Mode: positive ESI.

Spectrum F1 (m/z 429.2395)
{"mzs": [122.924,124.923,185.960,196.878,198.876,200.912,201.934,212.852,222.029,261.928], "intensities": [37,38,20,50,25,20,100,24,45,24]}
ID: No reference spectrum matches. No confident formula. Retention time: 0.2 min.

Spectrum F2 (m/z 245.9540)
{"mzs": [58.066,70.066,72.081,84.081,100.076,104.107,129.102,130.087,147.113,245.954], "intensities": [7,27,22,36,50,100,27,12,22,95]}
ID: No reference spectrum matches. No confident formula. Retention time: 0.2 min.

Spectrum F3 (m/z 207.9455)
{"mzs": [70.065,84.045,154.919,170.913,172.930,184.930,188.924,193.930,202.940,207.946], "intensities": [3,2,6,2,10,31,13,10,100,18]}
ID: Likely inorganic or metal-containing ion. Retention time: 0.4 min.

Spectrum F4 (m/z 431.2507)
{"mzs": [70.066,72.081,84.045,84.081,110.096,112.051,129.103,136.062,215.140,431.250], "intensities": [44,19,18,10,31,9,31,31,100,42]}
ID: Tentative composition C19H35N4O7+. Possibly formed in the source. Retention time: 0.4 min.
Fragment ions: 431.250 precursor | 215.140 C10H19N2O3+ | 129.103 C6H13N2O+ | 112.051 C4H6N3O+ | 110.096 C7H12N+ | 84.081 C5H10N+ | 84.045 C4H6NO+ | 72.081 C4H10N+ | 70.066 C4H8N+

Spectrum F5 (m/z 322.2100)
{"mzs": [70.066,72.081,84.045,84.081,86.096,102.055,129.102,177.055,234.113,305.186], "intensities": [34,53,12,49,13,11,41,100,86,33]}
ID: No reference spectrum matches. Formula candidates: C15H29N3NaO3+ (score 0.20, explains 80%). Fragments with one fitting formula: 129.102 C6H13N2O+, 102.055 C4H8NO2+, 86.096 C5H12N+, 84.081 C5H10N+, 84.045 C4H6NO+, 72.081 C4H10N+, 70.066 C4H8N+. Often a marker: 84.081 (lysine or pipecolate immonium), 70.066 (proline immonium); isomers are possible. Retention time: 0.5 min.

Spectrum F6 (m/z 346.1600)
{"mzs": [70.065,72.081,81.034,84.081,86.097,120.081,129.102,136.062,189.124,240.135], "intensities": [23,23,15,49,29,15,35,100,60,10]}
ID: C14H24N3O7+; most likely C14H23N3O7 as [M+H]+. No structure assigned. Retention time: 0.5 min.
Possible structures for C14H23N3O7 [M+H]+ (probability): CC(=O)NCCCCC(NC(=O)C(CC(=O)O)NC(C)=O)C(=O)O (in silico) 11% | CC(=O)NC(CCCCNC(=O)CC(NC(C)=O)C(=O)O)C(=O)O (in silico) 3% | something else 86%
Fragment ions: 240.135 C11H18N3O3+ (loss of C3H6O4) | 189.124 C8H17N2O3+ (loss of C6H7NO4) | 129.102 C6H13N2O+ | 120.081 C8H10N+ | 86.097 C5H12N+ | 84.081 C5H10N+ | 81.034 C5H5O+ | 72.081 C4H10N+ | 70.065 C4H8N+

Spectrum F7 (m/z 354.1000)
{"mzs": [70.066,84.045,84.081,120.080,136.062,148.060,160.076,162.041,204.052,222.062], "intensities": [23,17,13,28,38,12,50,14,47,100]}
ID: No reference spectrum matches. No confident formula. Fragments with one fitting formula: 162.041 C6H4N5O+, 148.060 C5H10NO4+, 136.062 C5H6N5+, 120.080 C8H10N+, 84.081 C5H10N+, 84.045 C4H6NO+, 70.066 C4H8N+. Often a marker: 136.062 (protonated adenine), 120.080 (phenylalanine immonium), 84.045 (glutamate or glutamine fragment); isomers are possible. Retention time: 0.5 min.

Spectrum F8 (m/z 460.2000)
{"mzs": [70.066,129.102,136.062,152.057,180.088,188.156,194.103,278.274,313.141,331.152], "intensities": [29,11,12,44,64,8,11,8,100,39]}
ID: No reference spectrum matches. No confident formula. Fragments with one fitting formula: 136.062 C5H6N5+, 129.102 C6H13N2O+, 70.066 C4H8N+. Often a marker: 70.066 (proline immonium); isomers are possible. Retention time: 0.5 min.

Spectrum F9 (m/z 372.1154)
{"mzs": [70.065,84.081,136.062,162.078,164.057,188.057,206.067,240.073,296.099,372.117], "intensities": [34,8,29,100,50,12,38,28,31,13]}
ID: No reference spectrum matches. Formula candidates: C13H18N5O8+ (score 0.18, explains 89%). Mass differences fit C5H8O4 to 240.073. Fragments with one fitting formula: 162.078 C7H8N5+, 136.062 C5H6N5+, 84.081 C5H10N+, 70.065 C4H8N+. Often a marker: 136.062 (protonated adenine), 70.065 (proline immonium); isomers are possible. Retention time: 0.6 min.

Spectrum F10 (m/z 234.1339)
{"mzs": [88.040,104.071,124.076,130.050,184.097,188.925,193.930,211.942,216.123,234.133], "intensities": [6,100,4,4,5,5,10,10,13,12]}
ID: Tentatively Methyl pantothenate, COC(=O)CCNC(=O)C(O)C(C)(C)CO (C10H19NO5, [M+H]+). Class: Carboxylic acids and derivatives. Retention time: 1.5 min.
Possible structures for C10H19NO5 [M+H]+ (probability): Methyl pantothenate, COC(=O)CCNC(=O)C(O)C(C)(C)CO 66% | something else 34%
Fragment ions: 234.133 precursor | 216.123 C10H18NO4+ (loss of H2O) | 184.097 C9H14NO3+ (loss of CH6O2) | 130.050 C5H8NO3+ (loss of C5H12O2) | 124.076 C7H10NO+ (loss of C3H10O4) | 104.071 C4H10NO2+ (loss of C6H10O3) | 88.040 C3H6NO2+ (loss of C7H14O3)

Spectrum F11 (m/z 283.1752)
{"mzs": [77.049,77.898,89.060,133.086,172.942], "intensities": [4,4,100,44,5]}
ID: [M+H]+ of C12H26O7, probably Hexaethylene glycol, OCCOCCOCCOCCOCCOCCO. Retention time: 1.6 min.
Possible structures for C12H26O7 [M+H]+ (probability): Hexaethylene glycol, OCCOCCOCCOCCOCCOCCO 81% | something else 19%
Fragment ions: 133.086 C6H13O3+ (piece *CCOCCOCCO) | 89.060 C4H9O2+ (piece *CCOCCO)

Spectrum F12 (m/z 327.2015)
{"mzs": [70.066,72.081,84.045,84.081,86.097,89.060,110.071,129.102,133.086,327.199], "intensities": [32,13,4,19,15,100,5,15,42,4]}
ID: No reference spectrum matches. Formula candidates: C15H27N4O4+ (score 0.14, explains 93%). Fragments with one fitting formula: 133.086 C6H13O3+, 129.102 C6H13N2O+, 110.071 C5H8N3+, 89.060 C4H9O2+, 86.097 C5H12N+, 84.081 C5H10N+, 72.081 C4H10N+, 70.066 C4H8N+. Often a marker: 133.086 (polyethylene glycol unit), 89.060 (polyethylene glycol unit), 86.097 (leucine or isoleucine immonium); isomers are possible. Retention time: 2.2 min.

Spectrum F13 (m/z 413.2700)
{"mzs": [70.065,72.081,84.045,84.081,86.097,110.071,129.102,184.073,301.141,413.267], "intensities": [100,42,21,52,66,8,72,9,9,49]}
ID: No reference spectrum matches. No confident formula. Fragments with one fitting formula: 129.102 C6H13N2O+, 110.071 C5H8N3+, 86.097 C5H12N+, 84.081 C5H10N+, 84.045 C4H6NO+, 72.081 C4H10N+, 70.065 C4H8N+. Often a marker: 84.081 (lysine or pipecolate immonium), 84.045 (glutamate or glutamine fragment), 70.065 (proline immonium); isomers are possible. Retention time: 2.7 min.

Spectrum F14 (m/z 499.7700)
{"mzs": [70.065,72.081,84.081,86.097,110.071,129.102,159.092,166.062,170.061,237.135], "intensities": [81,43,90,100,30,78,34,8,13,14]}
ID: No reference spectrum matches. No confident formula. Fragments with one fitting formula: 159.092 C10H11N2+, 129.102 C6H13N2O+, 110.071 C5H8N3+, 86.097 C5H12N+, 84.081 C5H10N+, 72.081 C4H10N+, 70.065 C4H8N+. Often a marker: 159.092 (tryptophan immonium), 110.071 (histidine immonium), 86.097 (leucine or isoleucine immonium); isomers are possible. Retention time: 3.4 min.

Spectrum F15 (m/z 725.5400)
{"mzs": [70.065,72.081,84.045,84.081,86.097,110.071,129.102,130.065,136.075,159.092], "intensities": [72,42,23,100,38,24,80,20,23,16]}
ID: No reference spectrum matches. No confident formula. Fragments with one fitting formula: 159.092 C10H11N2+, 136.075 C8H10NO+, 130.065 C9H8N+, 129.102 C6H13N2O+, 110.071 C5H8N3+, 86.097 C5H12N+, 84.081 C5H10N+, 84.045 C4H6NO+, 72.081 C4H10N+, 70.065 C4H8N+. Often a marker: 159.092 (tryptophan immonium), 136.075 (tyrosine immonium), 130.065 (indole methylene); isomers are possible. Retention time: 3.5 min.

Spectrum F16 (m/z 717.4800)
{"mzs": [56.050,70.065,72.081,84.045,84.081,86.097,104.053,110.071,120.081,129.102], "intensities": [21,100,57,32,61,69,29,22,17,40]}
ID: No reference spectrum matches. No confident formula. Fragments with one fitting formula: 129.102 C6H13N2O+, 120.081 C8H10N+, 110.071 C5H8N3+, 86.097 C5H12N+, 84.081 C5H10N+, 84.045 C4H6NO+, 72.081 C4H10N+, 70.065 C4H8N+, 56.050 C3H6N+. Often a marker: 120.081 (phenylalanine immonium), 110.071 (histidine immonium), 86.097 (leucine or isoleucine immonium); isomers are possible. Retention time: 3.6 min.

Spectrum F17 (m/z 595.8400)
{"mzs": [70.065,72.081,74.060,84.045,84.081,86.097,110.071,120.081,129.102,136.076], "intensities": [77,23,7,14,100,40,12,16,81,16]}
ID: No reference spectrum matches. No confident formula. Fragments with one fitting formula: 136.076 C8H10NO+, 129.102 C6H13N2O+, 120.081 C8H10N+, 110.071 C5H8N3+, 86.097 C5H12N+, 84.081 C5H10N+, 84.045 C4H6NO+, 74.060 C3H8NO+, 72.081 C4H10N+, 70.065 C4H8N+. Often a marker: 136.076 (tyrosine immonium), 120.081 (phenylalanine immonium), 86.097 (leucine or isoleucine immonium); isomers are possible. Retention time: 3.7 min.

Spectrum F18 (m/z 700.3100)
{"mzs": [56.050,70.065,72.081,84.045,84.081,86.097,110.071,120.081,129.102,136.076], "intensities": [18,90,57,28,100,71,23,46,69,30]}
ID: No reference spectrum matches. Formula candidates: C39H41F3N5O4+ (score 0.52, explains 97%). If right, neutral C39H40F3N5O4, [M+H]+. If C39H41F3N5O4+: fragment formulas: 136.076 C8H10NO+, 129.102 C6H13N2O+, 120.081 C8H10N+, 110.071 C5H8N3+, 86.097 C5H12N+, 84.081 C5H10N+, 84.045 C4H6NO+, 72.081 C4H10N+, 70.065 C4H8N+, 56.050 C3H6N+. Retention time: 3.8 min.

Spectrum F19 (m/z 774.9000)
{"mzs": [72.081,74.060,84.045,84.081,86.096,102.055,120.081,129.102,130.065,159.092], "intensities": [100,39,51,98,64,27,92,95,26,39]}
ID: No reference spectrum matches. No confident formula. Fragments with one fitting formula: 159.092 C10H11N2+, 130.065 C9H8N+, 129.102 C6H13N2O+, 120.081 C8H10N+, 102.055 C4H8NO2+, 86.096 C5H12N+, 84.081 C5H10N+, 84.045 C4H6NO+, 74.060 C3H8NO+, 72.081 C4H10N+. Often a marker: 159.092 (tryptophan immonium), 130.065 (indole methylene), 120.081 (phenylalanine immonium); isomers are possible. Retention time: 3.9 min.

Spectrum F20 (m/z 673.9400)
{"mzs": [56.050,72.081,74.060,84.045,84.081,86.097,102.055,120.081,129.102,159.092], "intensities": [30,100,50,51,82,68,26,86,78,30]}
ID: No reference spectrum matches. No confident formula. Fragments with one fitting formula: 159.092 C10H11N2+, 129.102 C6H13N2O+, 120.081 C8H10N+, 102.055 C4H8NO2+, 86.097 C5H12N+, 84.081 C5H10N+, 84.045 C4H6NO+, 74.060 C3H8NO+, 72.081 C4H10N+, 56.050 C3H6N+. Often a marker: 159.092 (tryptophan immonium), 120.081 (phenylalanine immonium), 86.097 (leucine or isoleucine immonium); isomers are possible. Retention time: 3.9 min.

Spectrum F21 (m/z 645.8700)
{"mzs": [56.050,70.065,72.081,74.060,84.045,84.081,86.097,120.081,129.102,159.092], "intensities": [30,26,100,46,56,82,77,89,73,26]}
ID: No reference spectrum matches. No confident formula. Fragments with one fitting formula: 159.092 C10H11N2+, 129.102 C6H13N2O+, 120.081 C8H10N+, 86.097 C5H12N+, 84.081 C5H10N+, 84.045 C4H6NO+, 74.060 C3H8NO+, 72.081 C4H10N+, 70.065 C4H8N+, 56.050 C3H6N+. Often a marker: 159.092 (tryptophan immonium), 120.081 (phenylalanine immonium), 86.097 (leucine or isoleucine immonium); isomers are possible. Retention time: 3.9 min.

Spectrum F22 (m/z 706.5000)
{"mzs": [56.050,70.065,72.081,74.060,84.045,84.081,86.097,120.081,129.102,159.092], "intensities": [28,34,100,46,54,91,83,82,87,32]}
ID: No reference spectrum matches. Formula candidates: C39H68N3O8+ (score 0.21, explains 97%). Fragments with one fitting formula: 159.092 C10H11N2+, 129.102 C6H13N2O+, 120.081 C8H10N+, 86.097 C5H12N+, 84.081 C5H10N+, 84.045 C4H6NO+, 74.060 C3H8NO+, 72.081 C4H10N+, 70.065 C4H8N+, 56.050 C3H6N+. Often a marker: 159.092 (tryptophan immonium), 120.081 (phenylalanine immonium), 86.097 (leucine or isoleucine immonium); isomers are possible. Retention time: 3.9 min.

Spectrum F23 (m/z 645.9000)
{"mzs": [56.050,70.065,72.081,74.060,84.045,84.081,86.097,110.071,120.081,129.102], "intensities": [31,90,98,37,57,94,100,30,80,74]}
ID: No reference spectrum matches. No confident formula. Fragments with one fitting formula: 129.102 C6H13N2O+, 120.081 C8H10N+, 110.071 C5H8N3+, 86.097 C5H12N+, 84.081 C5H10N+, 84.045 C4H6NO+, 74.060 C3H8NO+, 72.081 C4H10N+, 70.065 C4H8N+, 56.050 C3H6N+. Often a marker: 120.081 (phenylalanine immonium), 110.071 (histidine immonium), 86.097 (leucine or isoleucine immonium); isomers are possible. Retention time: 4.0 min.

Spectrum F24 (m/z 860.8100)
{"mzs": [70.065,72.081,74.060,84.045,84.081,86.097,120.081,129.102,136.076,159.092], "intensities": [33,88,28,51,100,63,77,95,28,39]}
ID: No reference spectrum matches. No confident formula. Fragments with one fitting formula: 159.092 C10H11N2+, 136.076 C8H10NO+, 129.102 C6H13N2O+, 120.081 C8H10N+, 86.097 C5H12N+, 84.081 C5H10N+, 84.045 C4H6NO+, 74.060 C3H8NO+, 72.081 C4H10N+, 70.065 C4H8N+. Often a marker: 159.092 (tryptophan immonium), 136.076 (tyrosine immonium), 120.081 (phenylalanine immonium); isomers are possible. Retention time: 4.0 min.

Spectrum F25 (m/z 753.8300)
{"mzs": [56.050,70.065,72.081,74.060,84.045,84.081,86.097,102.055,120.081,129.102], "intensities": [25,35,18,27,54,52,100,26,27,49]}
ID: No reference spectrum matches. No confident formula. Fragments with one fitting formula: 129.102 C6H13N2O+, 120.081 C8H10N+, 102.055 C4H8NO2+, 86.097 C5H12N+, 84.081 C5H10N+, 84.045 C4H6NO+, 74.060 C3H8NO+, 72.081 C4H10N+, 70.065 C4H8N+, 56.050 C3H6N+. Often a marker: 120.081 (phenylalanine immonium), 86.097 (leucine or isoleucine immonium), 84.081 (lysine or pipecolate immonium); isomers are possible. Retention time: 4.0 min.

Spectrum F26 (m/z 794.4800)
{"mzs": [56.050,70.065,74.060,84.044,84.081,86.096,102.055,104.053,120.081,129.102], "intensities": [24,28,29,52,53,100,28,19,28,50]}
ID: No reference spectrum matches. No confident formula. Fragments with one fitting formula: 129.102 C6H13N2O+, 120.081 C8H10N+, 102.055 C4H8NO2+, 86.096 C5H12N+, 84.081 C5H10N+, 84.044 C4H6NO+, 74.060 C3H8NO+, 70.065 C4H8N+, 56.050 C3H6N+. Often a marker: 120.081 (phenylalanine immonium), 86.096 (leucine or isoleucine immonium), 84.081 (lysine or pipecolate immonium); isomers are possible. Retention time: 4.1 min.

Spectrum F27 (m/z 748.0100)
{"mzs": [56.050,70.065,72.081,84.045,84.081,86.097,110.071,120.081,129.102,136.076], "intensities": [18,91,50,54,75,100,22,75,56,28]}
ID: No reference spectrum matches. No confident formula. Fragments with one fitting formula: 136.076 C8H10NO+, 129.102 C6H13N2O+, 120.081 C8H10N+, 110.071 C5H8N3+, 86.097 C5H12N+, 84.081 C5H10N+, 84.045 C4H6NO+, 72.081 C4H10N+, 70.065 C4H8N+, 56.050 C3H6N+. Often a marker: 136.076 (tyrosine immonium), 120.081 (phenylalanine immonium), 110.071 (histidine immonium); isomers are possible. Retention time: 4.1 min.

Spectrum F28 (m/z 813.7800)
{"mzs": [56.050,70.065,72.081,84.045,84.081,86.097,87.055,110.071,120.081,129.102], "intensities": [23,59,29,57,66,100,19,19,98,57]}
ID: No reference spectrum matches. No confident formula. Fragments with one fitting formula: 129.102 C6H13N2O+, 120.081 C8H10N+, 110.071 C5H8N3+, 87.055 C3H7N2O+, 86.097 C5H12N+, 84.081 C5H10N+, 84.045 C4H6NO+, 72.081 C4H10N+, 70.065 C4H8N+, 56.050 C3H6N+. Often a marker: 120.081 (phenylalanine immonium), 110.071 (histidine immonium), 86.097 (leucine or isoleucine immonium); isomers are possible. Retention time: 4.2 min.

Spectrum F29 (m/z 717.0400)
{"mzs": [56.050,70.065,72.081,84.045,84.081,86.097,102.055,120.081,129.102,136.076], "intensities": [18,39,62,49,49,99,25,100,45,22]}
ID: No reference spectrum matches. No confident formula. Fragments with one fitting formula: 136.076 C8H10NO+, 129.102 C6H13N2O+, 120.081 C8H10N+, 102.055 C4H8NO2+, 86.097 C5H12N+, 84.081 C5H10N+, 84.045 C4H6NO+, 72.081 C4H10N+, 70.065 C4H8N+, 56.050 C3H6N+. Often a marker: 136.076 (tyrosine immonium), 120.081 (phenylalanine immonium), 86.097 (leucine or isoleucine immonium); isomers are possible. Retention time: 4.2 min.

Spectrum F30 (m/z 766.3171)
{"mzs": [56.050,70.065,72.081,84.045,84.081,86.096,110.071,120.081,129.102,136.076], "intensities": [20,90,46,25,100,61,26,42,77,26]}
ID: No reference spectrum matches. No confident formula. Fragments with one fitting formula: 136.076 C8H10NO+, 129.102 C6H13N2O+, 120.081 C8H10N+, 110.071 C5H8N3+, 86.096 C5H12N+, 84.081 C5H10N+, 84.045 C4H6NO+, 72.081 C4H10N+, 70.065 C4H8N+, 56.050 C3H6N+. Often a marker: 136.076 (tyrosine immonium), 120.081 (phenylalanine immonium), 110.071 (histidine immonium); isomers are possible. Retention time: 4.3 min.

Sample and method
Source: Mus musculus
Instrument: Q Exactive
Extract: methanol-water (1:1)
Material: jejunum
Method: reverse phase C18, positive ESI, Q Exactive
Study: ABX 3D Mouse Plates 1-16
